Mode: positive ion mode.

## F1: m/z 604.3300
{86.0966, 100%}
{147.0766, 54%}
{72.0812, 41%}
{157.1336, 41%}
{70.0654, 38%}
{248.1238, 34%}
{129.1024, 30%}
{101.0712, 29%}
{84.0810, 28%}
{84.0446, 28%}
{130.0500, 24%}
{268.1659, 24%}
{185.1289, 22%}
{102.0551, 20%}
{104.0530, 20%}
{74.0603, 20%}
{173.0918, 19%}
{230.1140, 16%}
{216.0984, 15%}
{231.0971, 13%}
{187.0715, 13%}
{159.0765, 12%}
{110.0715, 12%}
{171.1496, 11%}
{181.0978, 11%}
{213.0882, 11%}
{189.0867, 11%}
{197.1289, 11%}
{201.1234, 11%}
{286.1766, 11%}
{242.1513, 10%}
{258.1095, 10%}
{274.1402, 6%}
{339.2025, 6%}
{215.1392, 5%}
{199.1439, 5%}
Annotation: By mass alone: 173.0918 C7H13N2O3+, 171.1496 C9H19N2O+, 159.0765 C6H11N2O3+, 157.1336 C8H17N2O+, 147.0766 C5H11N2O3+, 130.0500 C5H8NO3+, 110.0715 C5H8N3+, 102.0551 C4H8NO2+, 101.0712 C4H9N2O+, 86.0966 C5H12N+, 84.0810 C5H10N+, 84.0446 C4H6NO+, 74.0603 C3H8NO+, 72.0812 C4H10N+, 70.0654 C4H8N+. Retention 0.6 min.

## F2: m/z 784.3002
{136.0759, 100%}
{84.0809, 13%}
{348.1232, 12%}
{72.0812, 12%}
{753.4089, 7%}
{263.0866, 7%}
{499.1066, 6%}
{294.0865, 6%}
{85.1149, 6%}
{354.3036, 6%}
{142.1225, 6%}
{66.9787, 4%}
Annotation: By mass alone: 136.0759 C8H10NO+, 84.0809 C5H10N+, 72.0812 C4H10N+. Retention 1.7 min.

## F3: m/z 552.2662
{70.0655, 100%} C4H8N+
{129.1023, 99%}
{120.0809, 43%} C8H10N+
{240.1344, 37%} C11H18N3O3+
{187.1080, 29%} C8H15N2O3+
{318.1664, 29%} C13H24N3O6+
{84.0809, 29%} C5H10N+
{199.1079, 27%} C9H15N2O3+
{171.1129, 22%} C8H15N2O2+
{86.0966, 20%} C5H12N+
{207.1130, 16%} C11H15N2O2+
{188.1115, 15%}
{222.1238, 12%} C11H16N3O2+
{282.1448, 10%} C13H20N3O4+
{84.0445, 10%} C4H6NO+
{295.1289, 10%} C14H19N2O5+
{185.0923, 9%} C8H13N2O3+
{72.0811, 9%} C4H10N+
{110.0714, 9%} C5H8N3+
{221.1137, 8%} C8H17N2O5+
{300.1546, 8%} C13H22N3O5+
{74.0603, 8%} C3H8NO+
{405.2146, 7%} C20H29N4O5+
{235.1076, 7%} C12H15N2O3+
{552.2672, 7%} precursor
{203.1028, 6%} C8H15N2O4+
{136.0759, 6%} C8H10NO+
{102.0551, 6%} C4H8NO2+
{148.0605, 6%} C5H10NO4+
{258.1431, 5%}
{236.1113, 5%}
{71.0688, 5%}
{156.0767, 5%} C6H10N3O2+
{387.2018, 4%}
{181.0977, 4%} C9H13N2O2+
{139.0870, 4%}
Annotation: Likely formula C25H37N5O9 ([M+H]+, ion C25H38N5O9+). This scan alone may not settle the call. Confidence 0.89. Retention 2.3 min.
Structure candidates for C25H37N5O9 [M+H]+, most likely first: CC(O)C(NC(=O)C(NC(=O)C1CCCN1C(=O)C(Cc1ccccc1)NC(=O)C(N)CO)C(C)O)C(=O)O (in silico) 15% | none of these 85%

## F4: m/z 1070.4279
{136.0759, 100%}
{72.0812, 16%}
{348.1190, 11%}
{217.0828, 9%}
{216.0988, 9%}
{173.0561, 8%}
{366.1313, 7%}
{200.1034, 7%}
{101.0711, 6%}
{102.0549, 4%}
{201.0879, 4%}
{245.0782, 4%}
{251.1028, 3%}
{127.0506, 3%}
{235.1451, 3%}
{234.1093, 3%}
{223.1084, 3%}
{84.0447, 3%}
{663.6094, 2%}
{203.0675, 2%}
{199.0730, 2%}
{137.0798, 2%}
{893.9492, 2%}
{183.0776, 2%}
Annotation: By mass alone: 173.0561 C6H9N2O4+, 136.0759 C8H10NO+, 101.0711 C4H9N2O+, 72.0812 C4H10N+. Retention 2.0 min.

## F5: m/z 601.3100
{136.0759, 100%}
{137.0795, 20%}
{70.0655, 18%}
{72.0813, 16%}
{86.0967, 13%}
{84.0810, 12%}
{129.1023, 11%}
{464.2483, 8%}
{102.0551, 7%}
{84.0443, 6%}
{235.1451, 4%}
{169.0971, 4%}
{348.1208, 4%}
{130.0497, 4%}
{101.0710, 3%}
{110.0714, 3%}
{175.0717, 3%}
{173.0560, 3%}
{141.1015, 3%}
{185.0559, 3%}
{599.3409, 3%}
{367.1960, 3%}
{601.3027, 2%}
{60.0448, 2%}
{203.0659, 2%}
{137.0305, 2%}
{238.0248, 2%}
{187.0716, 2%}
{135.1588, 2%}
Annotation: By mass alone: 136.0759 C8H10NO+, 102.0551 C4H8NO2+, 86.0967 C5H12N+, 84.0810 C5H10N+, 84.0443 C4H6NO+, 72.0813 C4H10N+, 70.0655 C4H8N+. Retention 1.3 min.

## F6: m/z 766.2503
{86.0967, 100%} C5H12N+
{143.1185, 12%} C7H15N2O+
{171.1133, 11%} C8H15N2O2+
{172.0715, 9%} C6H10N3O3+
{235.1136, 8%}
{87.0554, 7%} C3H7N2O+
{184.0723, 7%} C7H10N3O3+
{405.9999, 7%}
{122.0278, 7%} C3H8NO2S+
{470.7590, 7%}
{406.9221, 7%}
{311.0974, 7%}
{332.2329, 7%} C19H30N3O2+
{525.1573, 7%}
{127.0505, 6%} C5H7N2O2+
{60.0448, 6%} C2H6NO+
{275.0181, 6%}
{70.0655, 6%} C4H8N+
{211.0566, 6%}
{419.7860, 6%}
{94.8662, 5%}
Annotation: Best ion formula, uncertain: C27H44N9O13S2+. Confidence 0.73. Retention 0.8 min.

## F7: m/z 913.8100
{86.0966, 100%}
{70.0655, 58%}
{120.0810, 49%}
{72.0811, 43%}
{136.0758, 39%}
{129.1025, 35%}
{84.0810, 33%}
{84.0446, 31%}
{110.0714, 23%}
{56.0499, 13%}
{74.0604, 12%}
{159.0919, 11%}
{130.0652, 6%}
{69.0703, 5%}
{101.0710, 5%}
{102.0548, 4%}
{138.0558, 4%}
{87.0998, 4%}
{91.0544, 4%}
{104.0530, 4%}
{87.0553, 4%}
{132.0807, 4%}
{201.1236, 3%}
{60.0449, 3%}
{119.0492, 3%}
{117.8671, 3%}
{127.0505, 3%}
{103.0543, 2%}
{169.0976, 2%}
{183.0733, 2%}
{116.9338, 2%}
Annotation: By mass alone: 159.0919 C10H11N2+, 136.0758 C8H10NO+, 130.0652 C9H8N+, 120.0810 C8H10N+, 110.0714 C5H8N3+, 86.0966 C5H12N+, 84.0810 C5H10N+, 84.0446 C4H6NO+, 74.0604 C3H8NO+, 72.0811 C4H10N+, 70.0655 C4H8N+, 56.0499 C3H6N+. Retention 5.2 min.

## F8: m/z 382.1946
{86.0966, 100%} C5H12N+
{110.0714, 93%} C5H8N3+
{382.1949, 84%} precursor
{223.1555, 61%}
{72.0811, 58%} C4H10N+
{283.1258, 50%} C11H20N2NaO5+ (C5H9NO lost)
{70.0655, 48%} C4H8N+
{129.1025, 29%}
{251.1508, 29%}
{84.0809, 27%} C5H10N+
{178.1342, 24%} C10H16N3+
{253.1522, 22%} C11H22N2NaO3+
{355.2824, 17%}
{120.0811, 15%} C8H10N+
{170.0422, 15%} C5H9NNaO4+
{156.0765, 15%} C6H10N3O2+
{169.0974, 13%} C8H13N2O2+
{112.0872, 10%} C5H10N3+
{136.0759, 9%} C8H10NO+
{84.0448, 9%} C4H6NO+
{152.0326, 9%} C5H7NNaO3+
{265.1161, 8%} C11H18N2NaO4+
{172.1530, 8%}
{171.1493, 8%} C9H19N2O+
{116.0710, 8%} C5H10NO2+
{310.1733, 7%} C13H25N3NaO4+ (C3H4O2 lost)
{56.0499, 7%} C3H6N+
{242.1976, 5%}
{270.1932, 5%}
{138.0667, 5%} C6H8N3O+
{73.0845, 5%}
{87.1001, 5%}
{104.0532, 4%}
{365.1681, 4%} C16H26N2NaO6+ (NH3 lost)
{140.0690, 4%} C5H11NNaO2+
{157.1090, 4%}
Annotation: Tentatively Glu-Ile-Val, CCC(C)C(NC(=O)C(N)CCC(=O)O)C(=O)NC(C(=O)O)C(C)C or a related isomer (C16H29N3O6, [M+Na]+). This ion alone may not settle the call. Confidence 0.51. Retention 1.8 min.

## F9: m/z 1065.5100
{86.0967, 100%} C5H12N+
{70.0656, 67%} C4H8N+
{84.0810, 57%} C5H10N+
{129.1024, 46%}
{120.0813, 40%} C8H10N+
{72.0811, 37%} C4H10N+
{110.0714, 33%}
{84.0447, 26%} C4H6NO+
{74.0604, 17%} C3H8NO+
{101.0709, 16%} C4H9N2O+
{159.0918, 16%} C10H11N2+
{56.0501, 10%} C3H6N+
{136.0759, 7%} C8H10NO+
{102.0556, 6%} C4H8NO2+
{126.0223, 6%} C2H8NO3S+
{130.1063, 5%}
{335.2401, 5%} C21H35OS+
{130.0651, 5%} C9H8N+
{339.9023, 5%} C5H3KNO12S+
{208.0652, 5%}
{293.1900, 5%}
{534.2117, 5%}
{243.9208, 4%}
{60.0147, 4%}
{145.8703, 4%}
{80.0502, 4%}
{71.0911, 3%}
Annotation: Best ion formula, uncertain: C52H86KN2O14S2+. This ion alone may not settle the call. Confidence 0.54. Retention 3.9 min.

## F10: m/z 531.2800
{86.0966, 100%} C5H12N+
{70.0655, 47%} C4H8N+
{72.0812, 43%} C4H10N+
{120.0809, 41%} C8H10N+
{102.0551, 29%} C4H8NO2+
{84.0811, 24%} C5H10N+
{205.0647, 20%} C15H9O+
{189.0336, 19%}
{102.0373, 17%}
{129.1024, 17%}
{229.1556, 9%} C11H21N2O3+
{110.0717, 8%} C5H8N3+
{84.0444, 7%} C4H6NO+
{104.0532, 6%}
{69.0704, 6%} C5H9+
{159.0920, 6%} C10H11N2+
{132.1024, 6%} C6H14NO2+
{143.1186, 5%} C7H15N2O+
{55.0548, 5%} C4H7+
{56.0500, 5%} C3H6N+
{101.0717, 4%} C4H9N2O+
{221.1286, 4%} C12H17N2O2+
{454.0635, 4%}
{157.0964, 4%}
{444.1185, 4%}
{317.1553, 4%}
{454.6834, 4%}
{261.9256, 4%}
Annotation: Best ion formula, uncertain: C25H40N4NaO7+. This ion alone may not settle the call. Confidence 0.81. Retention 4.0 min.

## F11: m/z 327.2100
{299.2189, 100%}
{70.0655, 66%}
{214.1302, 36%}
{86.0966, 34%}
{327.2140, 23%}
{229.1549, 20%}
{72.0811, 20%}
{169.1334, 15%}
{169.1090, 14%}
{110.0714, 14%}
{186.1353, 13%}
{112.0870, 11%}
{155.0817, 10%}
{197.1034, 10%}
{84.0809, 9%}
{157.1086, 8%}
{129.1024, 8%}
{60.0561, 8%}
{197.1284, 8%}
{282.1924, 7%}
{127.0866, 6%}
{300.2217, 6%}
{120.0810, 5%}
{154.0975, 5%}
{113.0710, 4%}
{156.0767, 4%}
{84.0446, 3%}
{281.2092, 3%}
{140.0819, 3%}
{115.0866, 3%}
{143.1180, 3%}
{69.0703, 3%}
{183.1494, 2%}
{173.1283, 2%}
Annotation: By mass alone: 157.1086 C6H13N4O+, 155.0817 C7H11N2O2+, 127.0866 C6H11N2O+, 120.0810 C8H10N+, 112.0870 C5H10N3+, 110.0714 C5H8N3+, 86.0966 C5H12N+, 84.0809 C5H10N+, 72.0811 C4H10N+, 70.0655 C4H8N+. Retention 2.3 min.

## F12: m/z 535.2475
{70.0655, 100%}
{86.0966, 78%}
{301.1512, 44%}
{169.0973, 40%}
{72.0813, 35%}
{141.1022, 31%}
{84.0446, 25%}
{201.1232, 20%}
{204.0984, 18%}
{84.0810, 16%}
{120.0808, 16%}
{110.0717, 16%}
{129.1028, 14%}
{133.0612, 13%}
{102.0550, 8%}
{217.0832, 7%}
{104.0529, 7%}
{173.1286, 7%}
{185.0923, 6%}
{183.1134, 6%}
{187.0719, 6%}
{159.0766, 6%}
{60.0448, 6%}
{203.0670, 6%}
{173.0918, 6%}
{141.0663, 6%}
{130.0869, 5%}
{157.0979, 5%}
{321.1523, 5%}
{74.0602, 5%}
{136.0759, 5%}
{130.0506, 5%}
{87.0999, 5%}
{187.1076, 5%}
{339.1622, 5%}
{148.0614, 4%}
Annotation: Tentative formulas, best first: C27H39N2O7S+ 0.28. By mass alone: 173.1286 C8H17N2O2+, 173.0918 C7H13N2O3+, 169.0973 C8H13N2O2+, 159.0766 C6H11N2O3+, 157.0979 C7H13N2O2+, 141.1022 C7H13N2O+, 141.0663 C6H9N2O2+, 136.0759 C8H10NO+, 130.0869 C6H12NO2+, 120.0808 C8H10N+, 110.0717 C5H8N3+, 102.0550 C4H8NO2+, 86.0966 C5H12N+, 84.0810 C5H10N+, 84.0446 C4H6NO+, 74.0602 C3H8NO+, 72.0813 C4H10N+, 70.0655 C4H8N+, 60.0448 C2H6NO+. Retention 0.8 min.

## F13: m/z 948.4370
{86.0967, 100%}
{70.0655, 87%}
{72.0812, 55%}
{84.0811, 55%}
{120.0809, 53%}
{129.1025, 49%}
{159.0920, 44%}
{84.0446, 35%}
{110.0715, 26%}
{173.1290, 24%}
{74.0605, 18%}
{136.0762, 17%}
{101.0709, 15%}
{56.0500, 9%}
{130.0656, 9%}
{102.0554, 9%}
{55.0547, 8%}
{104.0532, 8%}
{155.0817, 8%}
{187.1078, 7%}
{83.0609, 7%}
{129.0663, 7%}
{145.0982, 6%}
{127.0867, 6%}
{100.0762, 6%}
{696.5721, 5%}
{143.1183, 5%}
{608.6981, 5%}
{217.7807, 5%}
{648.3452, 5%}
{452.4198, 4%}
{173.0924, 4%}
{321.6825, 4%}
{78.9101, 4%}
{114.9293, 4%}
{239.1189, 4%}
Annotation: By mass alone: 173.1290 C8H17N2O2+, 159.0920 C10H11N2+, 155.0817 C7H11N2O2+, 136.0762 C8H10NO+, 130.0656 C9H8N+, 129.0663 C5H9N2O2+, 127.0867 C6H11N2O+, 120.0809 C8H10N+, 110.0715 C5H8N3+, 102.0554 C4H8NO2+, 101.0709 C4H9N2O+, 100.0762 C5H10NO+, 86.0967 C5H12N+, 84.0811 C5H10N+, 84.0446 C4H6NO+, 83.0609 C4H7N2+, 74.0605 C3H8NO+, 72.0812 C4H10N+, 70.0655 C4H8N+, 56.0500 C3H6N+, 55.0547 C4H7+. Retention 4.0 min.

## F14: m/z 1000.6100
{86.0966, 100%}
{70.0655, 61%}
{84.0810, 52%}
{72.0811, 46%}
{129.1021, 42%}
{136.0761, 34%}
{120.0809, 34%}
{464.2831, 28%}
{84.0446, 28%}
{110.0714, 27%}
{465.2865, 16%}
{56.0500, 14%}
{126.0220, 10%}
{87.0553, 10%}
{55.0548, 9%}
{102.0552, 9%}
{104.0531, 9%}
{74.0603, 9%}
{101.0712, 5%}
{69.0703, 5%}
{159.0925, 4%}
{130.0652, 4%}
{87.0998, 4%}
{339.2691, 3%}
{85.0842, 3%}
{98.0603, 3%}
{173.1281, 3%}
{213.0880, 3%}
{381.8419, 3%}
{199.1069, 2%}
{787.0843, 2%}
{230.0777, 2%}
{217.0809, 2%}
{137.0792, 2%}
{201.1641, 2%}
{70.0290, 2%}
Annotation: By mass alone: 136.0761 C8H10NO+, 120.0809 C8H10N+, 110.0714 C5H8N3+, 102.0552 C4H8NO2+, 87.0553 C3H7N2O+, 86.0966 C5H12N+, 84.0810 C5H10N+, 84.0446 C4H6NO+, 74.0603 C3H8NO+, 72.0811 C4H10N+, 70.0655 C4H8N+, 56.0500 C3H6N+, 55.0548 C4H7+. Retention 4.6 min.

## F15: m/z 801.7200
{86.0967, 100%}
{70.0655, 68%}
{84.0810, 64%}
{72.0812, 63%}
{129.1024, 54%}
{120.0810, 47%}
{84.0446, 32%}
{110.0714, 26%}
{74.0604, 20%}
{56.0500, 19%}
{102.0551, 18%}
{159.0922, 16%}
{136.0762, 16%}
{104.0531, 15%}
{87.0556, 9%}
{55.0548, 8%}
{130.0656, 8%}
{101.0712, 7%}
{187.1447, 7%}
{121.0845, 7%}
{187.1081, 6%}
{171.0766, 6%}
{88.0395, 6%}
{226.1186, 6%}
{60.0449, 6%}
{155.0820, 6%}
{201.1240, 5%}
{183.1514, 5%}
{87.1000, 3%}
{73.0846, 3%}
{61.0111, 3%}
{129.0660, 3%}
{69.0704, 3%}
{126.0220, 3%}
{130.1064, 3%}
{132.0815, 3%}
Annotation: By mass alone: 171.0766 C7H11N2O3+, 159.0922 C10H11N2+, 155.0820 C7H11N2O2+, 136.0762 C8H10NO+, 130.0656 C9H8N+, 120.0810 C8H10N+, 110.0714 C5H8N3+, 102.0551 C4H8NO2+, 101.0712 C4H9N2O+, 88.0395 C3H6NO2+, 87.0556 C3H7N2O+, 86.0967 C5H12N+, 84.0810 C5H10N+, 84.0446 C4H6NO+, 74.0604 C3H8NO+, 72.0812 C4H10N+, 70.0655 C4H8N+, 60.0449 C2H6NO+, 56.0500 C3H6N+, 55.0548 C4H7+. Retention 4.0 min.

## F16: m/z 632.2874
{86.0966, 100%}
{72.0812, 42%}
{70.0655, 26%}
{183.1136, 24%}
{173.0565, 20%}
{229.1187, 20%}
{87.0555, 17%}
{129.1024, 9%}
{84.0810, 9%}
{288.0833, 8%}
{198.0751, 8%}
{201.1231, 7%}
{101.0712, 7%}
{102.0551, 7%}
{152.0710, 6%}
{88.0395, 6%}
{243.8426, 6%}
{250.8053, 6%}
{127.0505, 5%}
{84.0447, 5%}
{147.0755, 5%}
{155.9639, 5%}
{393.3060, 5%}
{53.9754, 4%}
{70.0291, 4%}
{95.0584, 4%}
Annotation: By mass alone: 152.0710 C8H10NO2+, 127.0505 C5H7N2O2+, 102.0551 C4H8NO2+, 101.0712 C4H9N2O+, 88.0395 C3H6NO2+, 87.0555 C3H7N2O+, 86.0966 C5H12N+, 84.0810 C5H10N+, 84.0447 C4H6NO+, 72.0812 C4H10N+, 70.0655 C4H8N+. Retention 1.5 min.

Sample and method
Species: Mus musculus
Mass spectrometer: Q Exactive
Preparation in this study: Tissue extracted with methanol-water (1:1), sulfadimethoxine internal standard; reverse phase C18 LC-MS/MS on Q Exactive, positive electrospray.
Material: duodenum
Extract: methanol-water (1:1)
Method: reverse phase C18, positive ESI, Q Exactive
Title: ABX 3D Mouse Plates 1-16
